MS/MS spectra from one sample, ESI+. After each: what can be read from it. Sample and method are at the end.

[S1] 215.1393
VS over 50%: m/z 72.0808 [C4H10N+ (loss of C6H9NO3)], 116.0706 [C5H10NO2+ (loss of C5H9NO)]
S 20 to 50%: m/z 70.0652 [C4H8N+ (loss of C6H11NO3)]
M 5 to 20%: m/z 55.0545 [C4H7+ (loss of C6H12N2O3)], 215.1389 [C10H19N2O3+ precursor]
Result: Likely Valylproline, CC(C)C(N)C(=O)N1CCCC1C(=O)O or a close isomer (C10H18N2O3, [M+H]+). Likely class: Carboxylic acids and derivatives. Estimated probability 0.77. RT 1.4 min.
Structure candidates for C10H18N2O3 [M+H]+, most likely first: Valylproline, CC(C)C(N)C(=O)N1CCCC1C(=O)O (0.77); something else (0.23)

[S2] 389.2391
VS over 50%: m/z 84.0808 [C5H10N+], 129.1022 [C6H13N2O+]
S 20 to 50%: m/z 240.1340 [C11H18N3O3+ (loss of C6H15NO3)], 371.2282 [C17H31N4O5+ (loss of H2O)], 389.2397 [C17H33N4O6+ precursor]
M 5 to 20%: m/z 70.0651 [C4H8N+], 84.0443 [C4H6NO+], 86.0964 [C5H12N+], 102.0549 [C4H8NO2+], 130.0863 [C6H12NO2+], 147.1128 [C6H15N2O2+], 222.1236, 258.1451 [C11H20N3O4+ (loss of C6H13NO2)], 260.1967 [C12H26N3O3+ (loss of C5H7NO3)]
W up to 5%: m/z 56.0498 [C3H6N+], 72.0807, 101.1073, 110.0712, 139.0863, 147.0764, 167.0813, 243.1708, 353.2184
Result: [M+H]+ of C17H32N4O6; a weak lead is Glu-Lys-Leu, CC(C)CC(NC(=O)C(CCCCN)NC(=O)C(N)CCC(=O)O)C(=O)O or something close to it. Likely class: Polypeptides. Estimated probability 0.50. RT 1.4 min.
Structure candidates for C17H32N4O6 [M+H]+, most likely first: Glu-Lys-Leu, CC(C)CC(NC(=O)C(CCCCN)NC(=O)C(N)CCC(=O)O)C(=O)O (0.16); Glu-Lys-Ile, CCC(C)C(NC(=O)C(CCCCN)NC(=O)C(N)CCC(=O)O)C(=O)O (0.05); something else (0.79)

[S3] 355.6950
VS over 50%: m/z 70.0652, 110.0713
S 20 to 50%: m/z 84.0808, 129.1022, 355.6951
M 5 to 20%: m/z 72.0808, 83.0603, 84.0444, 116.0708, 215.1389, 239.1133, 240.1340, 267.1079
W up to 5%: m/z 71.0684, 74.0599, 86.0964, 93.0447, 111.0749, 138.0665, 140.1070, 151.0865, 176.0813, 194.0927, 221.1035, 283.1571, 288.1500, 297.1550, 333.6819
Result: Fragments with one fitting formula: 129.1022 C6H13N2O+, 116.0708 C5H10NO2+, 110.0713 C5H8N3+, 84.0808 C5H10N+, 84.0444 C4H6NO+, 83.0603 C4H7N2+, 72.0808 C4H10N+, 70.0652 C4H8N+. Often a marker: 110.0713 (histidine immonium), 84.0808 (lysine or pipecolate immonium), 70.0652 (proline immonium); isomers are possible. No formula scored well. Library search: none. RT 1.4 min.

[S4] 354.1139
VS over 50%: m/z 233.0953 [C9H17N2O3S+ (loss of C3H7NO2S)], 354.1146 [C12H24N3O5S2+ precursor]
S 20 to 50%: m/z 86.0964 [C5H12N+], 92.0165 [C2H6NOS+], 122.0270 [C3H8NO2S+], 136.0758 [C8H10NO+], 140.1070 [C8H14NO+], 141.1022 [C7H13N2O+], 182.0812 [C9H12NO3+ (loss of C3H12N2O2S2)], 186.1124 [C9H16NO3+ (loss of C3H8N2O2S2)]
M 5 to 20%: m/z 69.0699 [C5H9+], 74.0059 [C2H4NS+], 85.0396 [C3H5N2O+], 88.0394 [C3H6NO2+], 96.0808 [C6H10N+], 113.1073 [C6H13N2+], 127.0500 [C5H7N2O2+], 155.1180 [C8H15N2O+ (loss of C4H9NO4S2)], 165.0545 [C9H9O3+ (loss of C3H15N3O2S2)], 183.1124 [C9H15N2O2+ (loss of C3H9NO3S2)], 187.0898 [C8H15N2OS+ (loss of C4H9NO4S)], 195.0260 [C5H11N2O2S2+ (loss of C7H13NO3)], 201.1233 [C9H17N2O3+ (loss of C3H7NO2S2)], 216.0684 [C9H14NO3S+ (loss of C3H10N2O2S)], 239.1036 [C11H15N2O4+ (loss of CH9NOS2)], 241.0314 [C6H13N2O4S2+ (loss of C6H11NO)], 290.1140, 291.0832 [C11H19N2O3S2+ (loss of CH5NO2)]
Result: Likely formula C12H23N3O5S2 ([M+H]+, ion C12H24N3O5S2+). This scan alone may not settle the call. Estimated probability 0.72. RT 1.4 min.
Structure candidates for C12H23N3O5S2 [M+H]+, most likely first: CC(C)CC(NC(=O)C(N)CSSCC(N)C(=O)O)C(=O)O (in silico) (0.08); CCC(C)C(NC(=O)C(N)CSSCC(N)C(=O)O)C(=O)O (in silico) (0.05); something else (0.87)

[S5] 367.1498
VS over 50%: m/z 70.0652 [C4H8N+], 110.0714
S 20 to 50%: m/z 127.0866 [C6H11N2O+], 144.0809 [C10H10N+], 156.0809 [C11H10N+], 184.0756 [C12H10NO+ (loss of C5H13NO6)], 229.0973 [C13H13N2O2+ (loss of C4H10O5)], 230.0811 [C13H12NO3+ (loss of C4H11NO4)], 247.1074 [C13H15N2O3+ (loss of C4H8O4)], 367.1510 [C17H23N2O7+ precursor]
M 5 to 20%: m/z 84.0809 [C5H10N+], 85.0283 [C4H5O2+], 129.0703 [C10H9+], 130.0653 [C9H8N+], 146.0599 [C9H8NO+], 155.0814 [C7H11N2O2+], 158.0965 [C11H12N+], 160.0754 [C10H10NO+], 168.0814 [C12H10N+ (loss of C5H13NO7)], 170.0597 [C11H8NO+ (loss of C6H15NO6)], 182.0604 [C12H8NO+ (loss of C5H15NO6)], 188.0706 [C11H10NO2+ (loss of C6H13NO5)], 202.0864 [C12H12NO2+ (loss of C5H11NO5)], 213.1235 [C10H17N2O3+ (loss of C7H6O4)], 229.1539, 235.1184 [C10H19O6+ (loss of C7H4N2O)], 348.2023, 349.2062
Result: [M+H]+ of C17H22N2O7; a weak lead is 1-beta-D-Glucopyranosyl-L-tryptophan, NC(Cc1cn(C2OC(CO)C(O)C(O)C2O)c2ccccc12)C(=O)O or something close to it. This scan alone may not settle the call. Estimated probability 0.55. RT 1.3 min.
Structure candidates for C17H22N2O7 [M+H]+, most likely first: Tryptophan 2-C-mannoside, NC(Cc1c(C2OC(CO)C(O)C(O)C2O)[nH]c2ccccc12)C(=O)O (0.30); 1-beta-D-Glucopyranosyl-L-tryptophan, NC(Cc1cn(C2OC(CO)C(O)C(O)C2O)c2ccccc12)C(=O)O (0.09); O=C(O)C1Cc2c([nH]c3ccccc23)C(C(O)C(O)C(O)C(O)CO)N1 (0.05); something else (0.56)

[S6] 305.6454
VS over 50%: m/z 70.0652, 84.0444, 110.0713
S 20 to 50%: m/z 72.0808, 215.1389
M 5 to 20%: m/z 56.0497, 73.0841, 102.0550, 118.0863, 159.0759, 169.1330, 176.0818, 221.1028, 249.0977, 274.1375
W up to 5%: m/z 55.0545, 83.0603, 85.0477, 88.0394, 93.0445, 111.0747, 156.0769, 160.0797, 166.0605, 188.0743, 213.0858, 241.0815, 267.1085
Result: Fragments with one fitting formula: 102.0550 C4H8NO2+, 84.0444 C4H6NO+, 72.0808 C4H10N+, 70.0652 C4H8N+, 56.0497 C3H6N+. Often a marker: 84.0444 (glutamate or glutamine fragment), 70.0652 (proline immonium); isomers are possible. No formula scored well. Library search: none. RT 1.4 min.

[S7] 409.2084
VS over 50%: m/z 84.0808 [C5H10N+], 120.0808 [C8H10N+], 147.1127 [C6H15N2O2+], 409.2078 [C19H29N4O6+ precursor]
S 20 to 50%: m/z 129.1022 [C6H13N2O+], 130.0863 [C6H12NO2+], 235.1077 [C12H15N2O3+ (loss of C7H14N2O3)], 294.1812 [C15H24N3O3+ (loss of C4H5NO3)]
M 5 to 20%: m/z 88.0393 [C3H6NO2+], 91.0543 [C7H7+], 130.0651 [C9H8N+], 144.0804 [C10H10N+], 172.0754 [C11H10NO+], 175.0867 [C10H11N2O+], 190.0859 [C11H12NO2+], 392.1820 [C19H26N3O6+ (loss of NH3)]
W up to 5%: m/z 101.1073, 103.0543, 217.0971 [C12H13N2O2+ (loss of C7H16N2O4)], 218.0823, 263.1032, 276.1718
Result: [M+H]+ of C19H28N4O6; a weak lead is Asp-Phe-Lys, NCCCCC(NC(=O)C(Cc1ccccc1)NC(=O)C(N)CC(=O)O)C(=O)O or something close to it. Likely class: Polypeptides. Estimated probability 0.67. RT 1.4 min.
Structure candidates for C19H28N4O6 [M+H]+, most likely first: Asp-Phe-Lys, NCCCCC(NC(=O)C(Cc1ccccc1)NC(=O)C(N)CC(=O)O)C(=O)O (0.67); something else (0.33)

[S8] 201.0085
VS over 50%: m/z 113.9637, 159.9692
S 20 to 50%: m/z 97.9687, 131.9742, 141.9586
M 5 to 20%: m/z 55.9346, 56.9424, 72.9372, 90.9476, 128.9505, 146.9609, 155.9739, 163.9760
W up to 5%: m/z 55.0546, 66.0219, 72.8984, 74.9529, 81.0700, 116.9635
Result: Likely inorganic or metal-containing ion. Estimated probability 0.80. RT 1.5 min.

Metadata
Organism: Homo sapiens
MS platform: Q Exactive
Treatment: before Trikafta
Clinical group: cystic fibrosis
Title: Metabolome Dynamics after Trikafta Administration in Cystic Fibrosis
